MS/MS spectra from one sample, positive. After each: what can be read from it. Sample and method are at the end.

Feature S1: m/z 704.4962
strong (>30%): 313.2741 [C19H37O3+] 467.3742 [C28H51O5+]
medium (5-30%): 95.0854 [C7H11+] 97.0651 [C6H9O+] 109.1023 [C8H13+] 125.0956 [C8H13O+] 135.1178 163.1107 227.1272 [C12H19O4+] 229.1436 [C12H21O4+] 239.2367 [C16H31O+] 255.1578 267.1602 [C15H23O4+] 283.1548 [C15H23O5+] 314.2771 468.3779 493.3869 704.4982 [precursor]
Result: Tentative composition C37H70NO11+. It comes off at 825 s.

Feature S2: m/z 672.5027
strong (>30%): 153.0911 [C9H13O2+] 313.2743 [C19H37O3+]
medium (5-30%): 93.0705 [C7H9+] 95.0854 [C7H11+] 107.0865 [C8H11+] 109.0648 [C7H9O+] 109.1017 [C8H13+] 135.0807 [C9H11O+] 163.1104 189.1652 [C14H21+] 229.1463 [C15H19NO+•] 231.1383 [C15H19O2+] 271.1681 289.1800 [C18H25O3+] 305.1747 [C18H25O4+] 314.2775 467.3726 [C28H51O5+] 601.4449 [C37H61O6+]
Result: Tentative composition C37H70NO9+. This scan alone may not settle the call. It comes off at 820 s.

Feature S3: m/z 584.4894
strong (>30%): 138.0920 [C8H12NO+] 243.2108 [C18H27+] 260.2383 [C18H30N+] 272.2588 [C16H34NO2+] 532.4742 566.4802 [C34H64NO5+]
medium (5-30%): 82.0660 [C5H8N+] 95.0866 [C7H11+] 126.0916 [C7H12NO+] 156.1020 [C8H14NO2+] 261.2217 [C18H29O+] 276.2311 294.2422 [C18H32NO2+] 368.3166 [C22H42NO3+] 392.3175 410.3263 [C24H44NO4+] 514.4641 533.4743
Result: Ion C34H66NO6+, likely [M+H]+ of C34H65NO6; structure open. It comes off at 820 s.

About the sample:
Source given for the study: eudicotyledons
Instrument: Maxis II q-TOF
Preparation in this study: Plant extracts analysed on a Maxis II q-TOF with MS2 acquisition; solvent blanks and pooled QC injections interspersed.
Data set: Various plant parts
